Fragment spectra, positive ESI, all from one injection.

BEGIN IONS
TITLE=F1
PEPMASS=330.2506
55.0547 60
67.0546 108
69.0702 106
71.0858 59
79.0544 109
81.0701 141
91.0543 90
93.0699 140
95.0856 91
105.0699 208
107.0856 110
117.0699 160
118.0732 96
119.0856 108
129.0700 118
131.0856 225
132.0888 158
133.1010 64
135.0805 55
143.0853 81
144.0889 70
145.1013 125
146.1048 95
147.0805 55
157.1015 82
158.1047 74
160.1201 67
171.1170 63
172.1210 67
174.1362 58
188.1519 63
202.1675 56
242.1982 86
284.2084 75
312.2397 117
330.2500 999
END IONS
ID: Tentative composition C22H33O2+. What was isolated is the M+1 isotope of that ion. tR 316 s.

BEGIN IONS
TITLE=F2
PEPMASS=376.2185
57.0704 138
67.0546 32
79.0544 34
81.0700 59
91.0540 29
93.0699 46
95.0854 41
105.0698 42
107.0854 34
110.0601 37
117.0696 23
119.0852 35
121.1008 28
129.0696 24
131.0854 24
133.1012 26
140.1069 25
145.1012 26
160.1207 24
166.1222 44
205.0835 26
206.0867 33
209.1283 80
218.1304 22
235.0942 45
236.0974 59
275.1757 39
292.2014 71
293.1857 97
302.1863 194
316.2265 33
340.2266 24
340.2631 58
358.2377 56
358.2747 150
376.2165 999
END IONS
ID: By mass alone: 166.1222 C10H16NO+, 140.1069 C8H14NO+, 129.0696 C10H9+, 121.1008 C9H13+, 119.0852 C9H11+, 117.0696 C9H9+, 110.0601 C6H8NO+, 107.0854 C8H11+, 105.0698 C8H9+, 95.0854 C7H11+, 93.0699 C7H9+, 91.0540 C7H7+, 81.0700 C6H9+, 79.0544 C6H7+, 67.0546 C5H7+, 57.0704 C4H9+. Commonly read as 91.0540 (benzyl or tropylium), though other structures fit. tR 321 s.

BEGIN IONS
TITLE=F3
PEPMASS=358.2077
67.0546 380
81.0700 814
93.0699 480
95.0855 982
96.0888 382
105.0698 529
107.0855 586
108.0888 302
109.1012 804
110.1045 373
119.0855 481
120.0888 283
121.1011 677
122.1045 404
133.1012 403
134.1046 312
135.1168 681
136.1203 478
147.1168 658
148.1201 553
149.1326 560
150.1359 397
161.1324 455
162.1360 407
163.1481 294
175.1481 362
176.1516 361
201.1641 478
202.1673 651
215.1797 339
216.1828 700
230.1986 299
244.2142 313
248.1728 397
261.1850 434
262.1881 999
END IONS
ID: Tentative composition C20H30NaO4+. What was isolated is the M+1 isotope of that ion. tR 321 s.

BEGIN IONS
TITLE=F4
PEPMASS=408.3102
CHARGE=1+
67.0546 33
81.0700 70 C6H9+
86.0964 29
93.0698 52 C7H9+
95.0856 72 C7H11+
105.0700 67 C8H9+
107.0854 47 C8H11+
109.1012 51 C8H13+
119.0856 45 C9H11+
121.1011 49 C9H13+
131.0856 41
133.1013 42
135.1169 45 C10H15+
145.1009 65
147.1168 66 C11H15+
151.1115 36
159.1168 100 C12H15+
161.1325 56 C12H17+
165.1271 40 C11H17O+
173.1324 69 C13H17+
175.1478 33
185.1320 36
187.1480 39
191.1431 36
199.1478 60 C15H19+
207.1383 31
213.1638 42 C16H21+
227.1788 36
241.1583 40
241.1954 37
247.1686 39
319.2418 95 C24H31+ (loss of H11NO4)
337.2526 400 C24H33O+ (loss of H9NO3)
355.2632 999 C24H35O2+ (loss of 2 H2O + NH3)
373.2738 556 C24H37O3+ (loss of H2O + NH3)
391.2845 97 C24H39O4+ (loss of NH3)
END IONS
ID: Tentatively 7alpha-hydroxy-3-oxo-5beta-cholan-24-oate, CC(CCC(=O)O)C1CCC2C3C(O)CC4CC(=O)CCC4(C)C3CCC12C or a related isomer (C24H38O4, [M+NH4]+). Class: Steroids and steroid derivatives. tR 322 s.
Structure candidates for C24H38O4 [M+NH4]+, most likely first: Apocholic acid, CC(CCC(=O)O)C1CCC2=C3CCC4CC(O)CCC4(C)C3CC(O)C21C: 0.30; 7alpha-hydroxy-3-oxo-5beta-cholan-24-oate, CC(CCC(=O)O)C1CCC2C3C(O)CC4CC(=O)CCC4(C)C3CCC12C: 0.12; other: 0.58

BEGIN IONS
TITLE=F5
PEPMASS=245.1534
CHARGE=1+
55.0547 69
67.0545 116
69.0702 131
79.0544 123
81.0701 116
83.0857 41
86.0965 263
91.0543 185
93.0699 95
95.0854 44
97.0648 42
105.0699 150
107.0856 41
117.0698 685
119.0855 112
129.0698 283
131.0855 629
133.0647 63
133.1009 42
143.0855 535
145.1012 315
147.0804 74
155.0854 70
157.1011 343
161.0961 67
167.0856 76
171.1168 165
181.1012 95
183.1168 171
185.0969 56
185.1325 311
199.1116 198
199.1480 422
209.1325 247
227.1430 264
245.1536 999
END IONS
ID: Neutral losses: H2O to 227.1430, 2 H2O to 209.1325, CH2O2 to 199.1480, C2H4O2 to 185.1325. By mass alone: 171.1168 C13H15+, 157.1011 C12H13+, 155.0854 C12H11+, 143.0855 C11H11+, 129.0698 C10H9+, 119.0855 C9H11+, 117.0698 C9H9+, 107.0856 C8H11+, 105.0699 C8H9+, 97.0648 C6H9O+, 95.0854 C7H11+, 93.0699 C7H9+, 91.0543 C7H7+, 86.0965 C5H12N+, 83.0857 C6H11+, 81.0701 C6H9+, 79.0544 C6H7+, 69.0702 C5H9+, 67.0545 C5H7+, 55.0547 C4H7+. Commonly read as 91.0543 (benzyl or tropylium), 86.0965 (leucine or isoleucine immonium), though other structures fit. tR 327 s.

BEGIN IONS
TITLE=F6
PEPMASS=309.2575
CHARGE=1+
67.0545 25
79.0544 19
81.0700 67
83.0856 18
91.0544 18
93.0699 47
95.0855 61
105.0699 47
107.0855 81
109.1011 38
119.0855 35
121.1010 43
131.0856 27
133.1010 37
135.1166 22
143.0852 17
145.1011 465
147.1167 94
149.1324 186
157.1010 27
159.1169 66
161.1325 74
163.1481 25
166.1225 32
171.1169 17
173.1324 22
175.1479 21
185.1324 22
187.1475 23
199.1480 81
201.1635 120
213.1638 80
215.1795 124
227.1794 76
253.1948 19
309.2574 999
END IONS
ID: Formula candidates: C23H33+, score 0.86. Under C23H33+: fragment formulas: 253.1948 C19H25+, 227.1794 C17H23+, 215.1795 C16H23+, 213.1638 C16H21+, 201.1635 C15H21+, 199.1480 C15H19+, 187.1475 C14H19+, 185.1324 C14H17+, 175.1479 C13H19+, 173.1324 C13H17+, 163.1481 C12H19+, 161.1325 C12H17+, 159.1169 C12H15+, 157.1010 C12H13+, 149.1324 C11H17+, 147.1167 C11H15+, 135.1166 C10H15+, 121.1010 C9H13+, 119.0855 C9H11+, 109.1011 C8H13+, 107.0855 C8H11+, 105.0699 C8H9+, 95.0855 C7H11+, 93.0699 C7H9+, 81.0700 C6H9+, 79.0544 C6H7+, 67.0545 C5H7+. tR 327 s.

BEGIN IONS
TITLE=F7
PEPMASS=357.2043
67.0545 311 C5H7+
81.0700 790 C6H9+
83.0857 213 C6H11+
85.0285 185 C4H5O2+
93.0699 504 C7H9+
95.0855 999 C7H11+
101.0597 235 C5H9O2+
105.0699 446 C8H9+
107.0855 635 C8H11+
109.1012 887 C8H13+
119.0855 566 C9H11+
121.1011 762 C9H13+
131.0855 202
133.1011 611
135.1168 820 C10H15+
145.1012 331
147.1168 825 C11H15+
149.1326 602 C11H17+
159.1171 354 C12H15+
161.1330 619 C12H17+
163.1484 331 C12H19+
173.1329 223 C13H17+
175.1489 385 C13H19+
181.1223 187 C11H17O2+
187.1492 229
189.1646 242 C14H21+
195.1381 193 C12H19O2+
201.1646 516 C15H21+
215.1801 501 C16H23+
221.1535 187 C14H21O2+
243.2109 184 C18H27+
247.1699 369 C16H23O2+
261.1850 653 C17H25O2+ (loss of C3H5NaO2)
321.2509 283
339.2601 944
357.2096 560
END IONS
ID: C20H30NaO4+; most likely C20H30O4 as [M+Na]+. No structure assigned. tR 322 s.

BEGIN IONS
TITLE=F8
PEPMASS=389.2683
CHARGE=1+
67.0546 193 C5H7+
69.0702 168 C5H9+
79.0545 196 C6H7+
81.0700 435 C6H9+
83.0493 143 C5H7O+
91.0543 189 C7H7+
93.0699 279 C7H9+
95.0854 313 C7H11+
97.0648 840 C6H9O+
105.0699 334 C8H9+
107.0855 277 C8H11+
109.0648 798 C7H9O+
109.1012 168 C8H13+
117.0699 153 C9H9+
119.0854 270 C9H11+
121.0648 148 C8H9O+
121.1010 180 C9H13+
123.0804 226 C8H11O+
131.0855 256
133.1010 275
143.0856 144 C11H11+
145.1011 299
147.0804 144 C10H11O+
147.1168 215 C11H15+
151.1120 143 C10H15O+
157.1013 236 C12H13+
159.1169 281 C12H15+
171.1165 163 C13H15+
177.1274 190 C12H17O+
185.1323 159 C14H17+
199.1478 152 C15H19+
203.1430 146 C14H19O+
335.2371 466 C24H31O+ (loss of 3 H2O)
353.2475 999 C24H33O2+ (loss of 2 H2O)
371.2572 945 C24H35O3+ (loss of H2O)
389.2701 729 precursor
END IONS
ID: Tentatively 12beta-Hydroxy-3-oxochol-4-en-24-oic Acid, CC(CCC(=O)O)C1CCC2C3CCC4=CC(=O)CCC4(C)C3CC(O)C12C or a related isomer (C24H36O4, [M+H]+). Class: Steroids and steroid derivatives. tR 315 s.
Structure candidates for C24H36O4 [M+H]+, most likely first: 12beta-Hydroxy-3-oxochol-4-en-24-oic Acid, CC(CCC(=O)O)C1CCC2C3CCC4=CC(=O)CCC4(C)C3CC(O)C12C: 0.34; 7alpha-hydroxy-3-oxochol-4-en-24-oate, CC(CCC(=O)O)C1CCC2C3C(O)CC4=CC(=O)CCC4(C)C3CCC12C: 0.09; CC(CCC(=O)O)C1CCC2C3CCC4=CC(=O)CCC4(C)C3(O)CCC12C: 0.06; 6beta-Hydroxy-3-oxochol-4-en-24-oic Acid, CC(CCC(=O)O)C1CCC2C3CC(O)C4=CC(=O)CCC4(C)C3CCC12C: 0.06; other: 0.45

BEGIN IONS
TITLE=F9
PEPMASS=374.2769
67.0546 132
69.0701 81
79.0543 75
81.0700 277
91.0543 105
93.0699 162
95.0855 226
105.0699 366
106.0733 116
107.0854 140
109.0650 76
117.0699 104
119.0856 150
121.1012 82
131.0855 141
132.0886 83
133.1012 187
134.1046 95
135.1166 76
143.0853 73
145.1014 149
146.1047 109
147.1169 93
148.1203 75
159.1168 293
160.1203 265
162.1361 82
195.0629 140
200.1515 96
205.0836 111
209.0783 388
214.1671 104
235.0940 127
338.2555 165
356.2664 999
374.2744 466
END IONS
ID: The ion is C24H37O3+. What was isolated is the M+1 isotope of that ion. tR 317 s.

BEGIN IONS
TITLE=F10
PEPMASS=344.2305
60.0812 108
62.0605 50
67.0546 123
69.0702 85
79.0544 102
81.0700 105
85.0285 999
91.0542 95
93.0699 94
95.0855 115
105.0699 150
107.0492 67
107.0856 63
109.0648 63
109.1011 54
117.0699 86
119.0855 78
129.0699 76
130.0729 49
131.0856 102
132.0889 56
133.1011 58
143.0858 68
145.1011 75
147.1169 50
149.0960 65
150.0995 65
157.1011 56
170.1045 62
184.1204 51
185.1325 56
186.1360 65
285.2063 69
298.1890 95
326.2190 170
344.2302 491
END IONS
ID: The ion is C22H31O3+. What was isolated is the M+1 isotope of that ion. tR 326 s.

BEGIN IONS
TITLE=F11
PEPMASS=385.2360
67.0546 106 C5H7+
69.0702 94 C5H9+
79.0543 179 C6H7+
81.0700 342 C6H9+
84.0809 100
91.0542 165 C7H7+
93.0699 197 C7H9+
95.0491 108 C6H7O+
95.0855 155 C7H11+
105.0699 278 C8H9+
107.0492 155 C7H7O+
107.0854 133 C8H11+
109.0648 255 C7H9O+
117.0696 105 C9H9+
119.0852 112 C9H11+
121.0649 132 C8H9O+
129.0700 113 C10H9+
131.0855 116
133.0646 107 C9H9O+
135.0804 125 C9H11O+
143.0857 108 C11H11+
145.0644 100 C10H9O+
145.1012 116
147.0804 98 C10H11O+
149.0596 153 C9H9O2+
149.0960 102 C10H13O+
159.0806 92 C11H11O+
198.2215 758
199.2249 999
256.2272 163
257.2307 270
322.3105 103
339.1947 96 C22H27O3+ (loss of C2H6O)
349.2149 112
367.2247 577
385.2355 712 precursor
END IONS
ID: Tentative composition C24H33O4+. A better scan would help confirm this. tR 325 s.
Structure candidates for C24H32O4 [M+H]+, most likely first: CC(CCC(=O)O)C1CCC2C3CC(=O)C4=CC(=O)C=CC4(C)C3CCC12C (in silico): 0.10; CC(CCC(=O)O)C1CCC2C3C=CC4=CC(=O)C5OC5C4(C)C3CCC12C: 0.05; other: 0.85

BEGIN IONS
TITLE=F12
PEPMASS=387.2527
67.0546 97 C5H7+
69.0702 106 C5H9+
79.0544 101 C6H7+
81.0700 192 C6H9+
88.1121 101
91.0542 79 C7H7+
93.0698 148 C7H9+
95.0855 152 C7H11+
105.0699 136 C8H9+
107.0856 164 C8H11+
109.0649 86 C7H9O+
109.1012 81 C8H13+
117.0699 73 C9H9+
119.0855 140 C9H11+
121.1012 92 C9H13+
131.0855 119
133.1011 120
135.1168 74 C10H15+
143.0855 75 C11H11+
145.1011 211
147.1167 114 C11H15+
149.0962 64 C10H13O+
157.1012 92 C12H13+
159.1169 155 C12H15+
161.1325 67 C12H17+
171.1167 82 C13H15+
173.1324 73 C13H17+
183.1167 54 C14H15+
185.1320 57 C14H17+
199.1478 81 C15H19+
213.1638 130 C16H21+
227.1793 90 C17H23+
259.1690 71 C17H23O2+
261.1848 69 C17H25O2+
369.2792 999
387.2528 56 precursor
END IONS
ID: [M+H]+ of C24H34O4; best candidate, uncertain: Bufalin, CC12CCC(O)CC1CCC1C2CCC2(C)C(c3ccc(=O)oc3)CCC12O. tR 317 s.
Structure candidates for C24H34O4 [M+H]+, most likely first: Bufalin, CC12CCC(O)CC1CCC1C2CCC2(C)C(c3ccc(=O)oc3)CCC12O: 0.66; other: 0.34

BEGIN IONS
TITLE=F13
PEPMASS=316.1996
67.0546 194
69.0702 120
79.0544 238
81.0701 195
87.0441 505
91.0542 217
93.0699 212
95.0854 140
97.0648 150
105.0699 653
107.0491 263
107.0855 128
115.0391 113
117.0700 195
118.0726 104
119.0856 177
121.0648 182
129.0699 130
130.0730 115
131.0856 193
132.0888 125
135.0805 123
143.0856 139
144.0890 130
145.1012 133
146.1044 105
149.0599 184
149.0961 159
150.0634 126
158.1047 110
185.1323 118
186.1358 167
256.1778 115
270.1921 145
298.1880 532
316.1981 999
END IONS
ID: Tentative composition C20H27O3+. What was isolated is the M+1 isotope of that ion. tR 325 s.

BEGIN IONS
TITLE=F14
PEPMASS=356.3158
67.0545 36
69.0701 30
81.0700 84 C6H9+
85.0285 80 C4H5O2+
93.0698 60 C7H9+
95.0855 95 C7H11+
98.0964 32
105.0698 59 C8H9+
107.0854 76 C8H11+
109.1011 67 C8H13+
119.0854 59 C9H11+
121.1011 68 C9H13+
126.0913 106 C7H12NO+
131.0855 30
133.1011 52
135.1168 57 C10H15+
144.1017 84 C7H14NO2+
145.1011 56
146.1046 36
147.1167 67 C11H15+
148.1200 34
149.1324 38
159.1167 64 C12H15+
160.1201 51
161.1324 49 C12H17+
173.1323 35
174.1358 30
182.1538 56 C11H20NO+
186.1358 31
200.1646 999 C11H22NO2+
201.1637 30
214.1670 42
228.1822 29
320.2455 52
338.2558 186
356.3158 139 precursor
END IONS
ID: Tentative composition C21H42NO3+. tR 320 s.

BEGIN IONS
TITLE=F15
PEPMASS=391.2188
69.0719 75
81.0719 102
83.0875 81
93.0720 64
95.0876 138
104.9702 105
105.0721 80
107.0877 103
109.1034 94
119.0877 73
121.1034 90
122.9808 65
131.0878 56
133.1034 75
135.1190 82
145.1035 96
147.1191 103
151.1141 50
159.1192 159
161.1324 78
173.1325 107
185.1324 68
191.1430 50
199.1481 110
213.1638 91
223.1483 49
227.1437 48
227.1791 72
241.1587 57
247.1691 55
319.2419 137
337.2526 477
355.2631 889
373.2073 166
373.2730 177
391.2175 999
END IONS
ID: Neutral losses: H2O to 373.2073. By mass alone: 173.1325 C13H17+, 161.1324 C12H17+. tR 321 s.

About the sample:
Source given for the study: environmental samples
Mass spectrometer: Q Exactive
Method: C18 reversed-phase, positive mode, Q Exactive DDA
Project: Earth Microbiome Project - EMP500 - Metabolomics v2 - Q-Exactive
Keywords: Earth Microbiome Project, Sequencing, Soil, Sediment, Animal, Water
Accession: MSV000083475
